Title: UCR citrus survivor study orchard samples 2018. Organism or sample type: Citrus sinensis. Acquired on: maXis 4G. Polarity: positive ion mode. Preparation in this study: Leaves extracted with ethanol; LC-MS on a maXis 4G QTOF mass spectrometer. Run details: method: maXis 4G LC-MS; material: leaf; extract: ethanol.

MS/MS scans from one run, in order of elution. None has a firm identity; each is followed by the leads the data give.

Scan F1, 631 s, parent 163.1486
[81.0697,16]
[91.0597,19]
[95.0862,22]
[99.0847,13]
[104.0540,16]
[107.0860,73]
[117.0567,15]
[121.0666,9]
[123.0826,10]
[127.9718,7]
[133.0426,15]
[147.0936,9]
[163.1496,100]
Tentative composition C12H19+.

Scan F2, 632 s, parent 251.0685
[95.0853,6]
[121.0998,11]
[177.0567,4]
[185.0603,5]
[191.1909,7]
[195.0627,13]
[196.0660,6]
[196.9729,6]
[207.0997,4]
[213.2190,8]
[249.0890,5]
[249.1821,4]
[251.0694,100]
Tentative composition C14H12NaO3+. Another ion of the same compound would help confirm this.

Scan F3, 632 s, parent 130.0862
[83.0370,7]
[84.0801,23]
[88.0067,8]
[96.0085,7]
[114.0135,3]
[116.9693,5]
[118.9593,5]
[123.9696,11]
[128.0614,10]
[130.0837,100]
Neutral losses: CH2O2 to 84.0801. Low-mass fragments fit 84.0801 C5H10N+. No confident formula. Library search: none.

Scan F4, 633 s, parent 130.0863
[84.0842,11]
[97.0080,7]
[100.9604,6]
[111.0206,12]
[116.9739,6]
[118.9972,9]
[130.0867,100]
Composition C6H12NO2+; not identified further.

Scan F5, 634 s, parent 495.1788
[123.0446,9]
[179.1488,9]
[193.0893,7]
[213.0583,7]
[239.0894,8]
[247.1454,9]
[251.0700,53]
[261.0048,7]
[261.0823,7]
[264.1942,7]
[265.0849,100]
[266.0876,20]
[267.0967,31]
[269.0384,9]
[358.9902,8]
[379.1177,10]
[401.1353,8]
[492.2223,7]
Low-mass fragments fit 123.0446 C7H7O2+. Candidate ion formulas, none certain: C23H31N2O8S+ (score 0.08, explains 85%). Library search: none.

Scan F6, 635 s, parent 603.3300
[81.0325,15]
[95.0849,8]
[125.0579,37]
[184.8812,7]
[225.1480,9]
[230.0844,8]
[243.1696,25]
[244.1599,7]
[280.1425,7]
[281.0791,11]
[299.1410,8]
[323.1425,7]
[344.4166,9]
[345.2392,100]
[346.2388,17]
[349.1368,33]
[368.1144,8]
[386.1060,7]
Low-mass fragments fit 95.0849 C7H11+. No confident formula. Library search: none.

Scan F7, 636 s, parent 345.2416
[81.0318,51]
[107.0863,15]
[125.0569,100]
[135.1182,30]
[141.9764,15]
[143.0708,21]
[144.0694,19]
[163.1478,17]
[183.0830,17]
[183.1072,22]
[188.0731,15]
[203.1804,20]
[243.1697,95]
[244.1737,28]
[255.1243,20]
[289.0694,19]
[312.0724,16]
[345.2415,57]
Tentative composition C20H34NaO3+. A better scan would help confirm this.

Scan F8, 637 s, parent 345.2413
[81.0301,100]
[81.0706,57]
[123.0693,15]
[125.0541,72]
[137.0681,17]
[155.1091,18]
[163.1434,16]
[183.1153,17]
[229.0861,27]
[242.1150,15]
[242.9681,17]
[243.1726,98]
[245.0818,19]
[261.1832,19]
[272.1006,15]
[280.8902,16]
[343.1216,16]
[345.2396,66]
Tentative composition C20H34NaO3+. A better scan would help confirm this.
